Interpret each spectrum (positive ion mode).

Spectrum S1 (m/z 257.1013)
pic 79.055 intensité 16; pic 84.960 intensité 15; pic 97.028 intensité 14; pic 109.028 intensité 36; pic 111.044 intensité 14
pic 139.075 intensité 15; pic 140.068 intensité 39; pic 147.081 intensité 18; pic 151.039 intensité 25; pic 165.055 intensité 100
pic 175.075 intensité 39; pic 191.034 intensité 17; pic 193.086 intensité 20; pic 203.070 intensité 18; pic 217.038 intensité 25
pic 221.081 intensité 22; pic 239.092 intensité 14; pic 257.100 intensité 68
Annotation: Precursor loses 2 H2O to 221.081, 3 H2O to 203.070, CH2O2 + H2O to 193.086, C6H10O4 to 111.044. Small ions: 79.055 C6H7+. It comes off at 105 s.

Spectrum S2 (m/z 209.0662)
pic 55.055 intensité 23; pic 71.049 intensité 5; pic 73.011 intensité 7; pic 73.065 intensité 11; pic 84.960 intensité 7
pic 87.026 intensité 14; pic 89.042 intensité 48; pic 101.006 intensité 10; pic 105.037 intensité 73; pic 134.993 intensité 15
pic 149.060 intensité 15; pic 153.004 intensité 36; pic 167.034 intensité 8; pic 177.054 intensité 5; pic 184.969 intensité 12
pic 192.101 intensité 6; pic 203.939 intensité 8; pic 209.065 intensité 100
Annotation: The ion at 105.037 would be the monomer if this is a proton-bound dimer. Precursor loses C4H8 to 153.004. Candidate ion formulas, none certain: C8H17O2S2+ (63% of fragment height). If right, neutral C8H16O2S2, [M+H]+. Assuming C8H17O2S2+: fragments: 153.004 C4H9O2S2+, 134.993 C4H7OS2+, 105.037 C4H9OS+, 101.006 C4H5OS+, 89.042 C4H9S+, 87.026 C4H7S+, 73.065 C4H9O+, 73.011 C3H5S+, 71.049 C4H7O+, 55.055 C4H7+. It comes off at 64 s.

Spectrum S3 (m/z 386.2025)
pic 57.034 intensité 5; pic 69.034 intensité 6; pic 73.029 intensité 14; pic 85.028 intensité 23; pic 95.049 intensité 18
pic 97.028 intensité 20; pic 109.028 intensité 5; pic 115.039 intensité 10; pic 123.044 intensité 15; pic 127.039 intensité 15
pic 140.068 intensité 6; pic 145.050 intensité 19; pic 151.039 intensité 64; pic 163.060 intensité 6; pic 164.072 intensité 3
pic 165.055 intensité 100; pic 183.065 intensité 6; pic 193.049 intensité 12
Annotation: Small ions: 127.039 C6H7O3+, 115.039 C5H7O3+, 97.028 C5H5O2+, 95.049 C6H7O+, 85.028 C4H5O2+, 73.029 C3H5O2+, 69.034 C4H5O+. It comes off at 95 s.

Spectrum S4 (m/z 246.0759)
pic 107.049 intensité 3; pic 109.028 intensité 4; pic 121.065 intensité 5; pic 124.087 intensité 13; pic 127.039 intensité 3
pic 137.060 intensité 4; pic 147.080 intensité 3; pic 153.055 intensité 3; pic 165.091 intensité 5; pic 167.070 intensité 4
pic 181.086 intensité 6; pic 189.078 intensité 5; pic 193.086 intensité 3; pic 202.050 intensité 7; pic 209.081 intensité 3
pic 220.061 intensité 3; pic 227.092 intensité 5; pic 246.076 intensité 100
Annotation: Small ions: 153.055 C8H9O3+, 121.065 C8H9O+. It comes off at 84 s.

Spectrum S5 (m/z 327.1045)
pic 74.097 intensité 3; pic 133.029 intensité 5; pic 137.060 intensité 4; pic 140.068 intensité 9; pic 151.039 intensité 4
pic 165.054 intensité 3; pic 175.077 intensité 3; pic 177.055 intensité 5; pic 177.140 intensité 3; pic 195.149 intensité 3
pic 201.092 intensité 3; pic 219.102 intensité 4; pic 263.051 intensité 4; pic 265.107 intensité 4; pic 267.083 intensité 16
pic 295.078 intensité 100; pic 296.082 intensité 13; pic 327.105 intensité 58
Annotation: Precursor loses CH4O to 295.078, C2H4O2 to 267.083. It comes off at 122 s.

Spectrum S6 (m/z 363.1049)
pic 57.070 intensité 7 <C4H9+>; pic 69.034 intensité 1 <C4H5O+>; pic 95.049 intensité 6 <C6H7O+>; pic 123.044 intensité 2 <C7H7O2+>; pic 135.044 intensité 1 <C8H7O2+>
pic 137.060 intensité 4 <C8H9O2+>; pic 140.068 intensité 2; pic 149.023 intensité 7 <C8H5O3+>; pic 151.039 intensité 13 <C8H7O3+>; pic 153.055 intensité 1 <C8H9O3+>
pic 167.070 intensité 7 <C9H11O3+>; pic 193.049 intensité 1 <C10H9O4+>; pic 201.052 intensité 2 <C10H10NaO3+>; pic 261.151 intensité 1; pic 363.105 intensité 100 <C16H20NaO8+ precursor>
Annotation: Tentative composition C16H20NaO8+. It comes off at 110 s.

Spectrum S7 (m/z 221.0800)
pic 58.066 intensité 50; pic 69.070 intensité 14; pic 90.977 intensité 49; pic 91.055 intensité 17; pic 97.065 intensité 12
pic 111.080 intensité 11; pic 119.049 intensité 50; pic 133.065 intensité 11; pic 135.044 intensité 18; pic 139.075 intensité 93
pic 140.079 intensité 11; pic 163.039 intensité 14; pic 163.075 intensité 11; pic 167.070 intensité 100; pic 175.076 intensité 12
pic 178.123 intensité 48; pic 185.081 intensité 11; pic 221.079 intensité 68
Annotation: Precursor loses CH2O2 to 175.076. Small ions: 97.065 C6H9O+, 91.055 C7H7+, 69.070 C5H9+, 58.066 C3H8N+. Possible markers: 91.055 (benzyl or tropylium). It comes off at 94 s.

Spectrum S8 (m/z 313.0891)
pic 57.070 intensité 9 <C4H9+>; pic 74.097 intensité 24; pic 84.960 intensité 10; pic 85.029 intensité 25 <C4H5O2+>; pic 103.039 intensité 7 <C4H7O3+>
pic 115.039 intensité 7 <C5H7O3+>; pic 127.039 intensité 7 <C6H7O3+>; pic 145.050 intensité 7 <C6H9O4+>; pic 151.039 intensité 8 <C8H7O3+>; pic 249.037 intensité 23
pic 263.052 intensité 19; pic 268.097 intensité 34; pic 281.063 intensité 99 <C11H14NaO7+ loss of CH4O>; pic 286.108 intensité 10; pic 295.078 intensité 100 <C12H16NaO7+ loss of H2O>
pic 295.110 intensité 7; pic 296.081 intensité 11; pic 313.088 intensité 69 <C12H18NaO8+ precursor>
Annotation: Tentative composition C12H18NaO8+. It comes off at 91 s.

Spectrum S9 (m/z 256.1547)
pic 79.054 intensité 25 <C6H7+>; pic 81.070 intensité 33 <C6H9+>; pic 109.028 intensité 29 <C6H5O2+>; pic 111.044 intensité 55 <C6H7O2+>; pic 137.060 intensité 25 <C8H9O2+>
pic 139.039 intensité 45 <C7H7O3+>; pic 140.069 intensité 23; pic 149.023 intensité 32; pic 153.055 intensité 25 <C8H9O3+>; pic 165.055 intensité 47
pic 175.076 intensité 73 <C11H11O2+ loss of C2H11NO2>; pic 181.049 intensité 100; pic 193.086 intensité 24 <C11H13O3+ loss of C2H9NO>; pic 203.070 intensité 27; pic 221.081 intensité 66
pic 225.075 intensité 27; pic 232.928 intensité 40; pic 239.091 intensité 65
Annotation: Tentative composition C13H22NO4+. Another ion of the same compound would help confirm this. It comes off at 124 s.

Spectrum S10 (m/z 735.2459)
pic 85.029 intensité 5 <C4H5O2+>; pic 91.927 intensité 4; pic 123.044 intensité 11 <C7H7O2+>; pic 140.069 intensité 5; pic 145.050 intensité 3
pic 147.045 intensité 3; pic 151.039 intensité 40 <C8H7O3+>; pic 153.055 intensité 7 <C8H9O3+>; pic 165.055 intensité 100 <C9H9O3+>; pic 167.070 intensité 22 <C9H11O3+>
pic 185.041 intensité 4; pic 187.076 intensité 5 <C12H11O2+>; pic 193.049 intensité 4; pic 225.076 intensité 25 <C11H13O5+>; pic 317.103 intensité 5 <C17H17O6+>
pic 359.114 intensité 4; pic 573.196 intensité 13; pic 735.248 intensité 36 <C33H44NaO17+ precursor>
Annotation: Likely Medioresinol Di-O-, COc1cc(C2OCC3C(c4cc(OC)c(OC5OC(CO)C(O)C(O)C5O)c(OC)c4)OCC23)ccc1OC1OC(CO)C(O)C(O)C1O or a close isomer (C33H44O17, [M+Na]+). It comes off at 133 s.
Structure candidates for C33H44O17 [M+Na]+, most likely first: Medioresinol Di-O-, COc1cc(C2OCC3C(c4cc(OC)c(OC5OC(CO)C(O)C(O)C5O)c(OC)c4)OCC23)ccc1OC1OC(CO)C(O)C(O)C1O, p=0.15 | COc1ccc(C2OCC3C(c4cc(OC)c(OC5OC(CO)C(O)C(O)C5O)c(OC)c4)OCC23)cc1OC1OC(CO)C(O)C(O)C1O, p=0.03 | something else, p=0.82

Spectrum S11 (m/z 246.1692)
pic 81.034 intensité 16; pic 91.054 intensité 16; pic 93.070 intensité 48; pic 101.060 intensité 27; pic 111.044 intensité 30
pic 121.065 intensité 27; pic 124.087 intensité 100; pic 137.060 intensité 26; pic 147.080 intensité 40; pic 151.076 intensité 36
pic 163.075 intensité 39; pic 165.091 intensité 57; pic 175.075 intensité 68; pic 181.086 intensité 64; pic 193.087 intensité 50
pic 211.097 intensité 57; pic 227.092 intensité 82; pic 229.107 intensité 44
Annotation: Ion C12H24NO4+, likely [M+NH4]+ of C12H20O4; structure open. It comes off at 70 s.

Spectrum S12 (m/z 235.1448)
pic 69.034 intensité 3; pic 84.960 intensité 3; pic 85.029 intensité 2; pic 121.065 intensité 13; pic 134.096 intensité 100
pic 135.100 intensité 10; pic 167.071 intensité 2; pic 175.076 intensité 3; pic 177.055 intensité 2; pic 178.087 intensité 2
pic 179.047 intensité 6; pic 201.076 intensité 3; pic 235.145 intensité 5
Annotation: Candidate ion formulas, none certain: C13H19N2O2+ (60% of fragment height). If right, neutral C13H18N2O2, [M+H]+. Assuming C13H19N2O2+: fragment formulas: 134.096 C9H12N+, 121.065 C8H9O+. It comes off at 93 s.

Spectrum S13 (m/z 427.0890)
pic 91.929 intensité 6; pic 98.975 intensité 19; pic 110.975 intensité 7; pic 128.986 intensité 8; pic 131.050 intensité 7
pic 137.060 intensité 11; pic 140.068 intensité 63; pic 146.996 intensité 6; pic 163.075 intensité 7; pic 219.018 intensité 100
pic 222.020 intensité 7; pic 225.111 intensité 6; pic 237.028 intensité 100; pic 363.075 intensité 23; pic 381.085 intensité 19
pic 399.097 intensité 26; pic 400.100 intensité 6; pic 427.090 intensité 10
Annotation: Likely metal adduct ion. It comes off at 90 s.

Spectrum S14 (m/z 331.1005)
pic 74.097 intensité 6; pic 107.049 intensité 25 <C7H7O+>; pic 123.044 intensité 9 <C7H7O2+>; pic 137.060 intensité 7 <C8H9O2+>; pic 169.067 intensité 7
pic 187.145 intensité 6; pic 200.028 intensité 6; pic 299.074 intensité 65 <C11H16NaO8+ loss of CH4O>; pic 300.077 intensité 9; pic 331.100 intensité 100 <C12H20NaO9+ precursor>
Annotation: Tentative composition C12H20NaO9+. Another ion of the same compound would help confirm this. It comes off at 93 s.

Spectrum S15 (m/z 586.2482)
pic 131.049 intensité 100 <C9H7O+>; pic 137.060 intensité 75 <C8H9O2+>; pic 149.060 intensité 18 <C9H9O2+>; pic 161.060 intensité 33 <C10H9O2+>; pic 163.076 intensité 77 <C10H11O2+>
pic 167.070 intensité 77 <C9H11O3+>; pic 177.055 intensité 20 <C10H9O3+>; pic 181.086 intensité 17 <C10H13O3+>; pic 187.075 intensité 36 <C12H11O2+>; pic 191.070 intensité 17 <C11H11O3+>
pic 205.086 intensité 35 <C12H13O3+>; pic 209.081 intensité 74 <C11H13O4+>; pic 217.086 intensité 97 <C13H13O3+>; pic 247.096 intensité 38 <C14H15O4+>; pic 309.110 intensité 16
pic 341.139 intensité 26; pic 353.138 intensité 34; pic 371.149 intensité 38
Annotation: [M+NH4]+ of C27H36O13; a weak lead is COc1cc(C=CCO)ccc1OC(CO)C(OC1OC(CO)C(O)C(O)C1O)c1cc(OC)c(O)c(OC)c1 or something close to it. It comes off at 122 s.
Structure candidates for C27H36O13 [M+NH4]+, most likely first: COc1cc(C=CCO)ccc1OC(CO)C(OC1OC(CO)C(O)C(O)C1O)c1cc(OC)c(O)c(OC)c1, p=0.11 | something else, p=0.89

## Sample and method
Organism: Mus musculus
MS platform: Q Exactive
Study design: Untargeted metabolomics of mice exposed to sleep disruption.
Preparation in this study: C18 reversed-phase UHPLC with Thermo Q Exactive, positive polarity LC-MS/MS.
Strain: C57BL/6N
Treatment: sleep disruption (group not specified)
Method: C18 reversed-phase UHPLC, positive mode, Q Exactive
Data set: ONR MouseStudy
Tags: Sleep disruption
Accession: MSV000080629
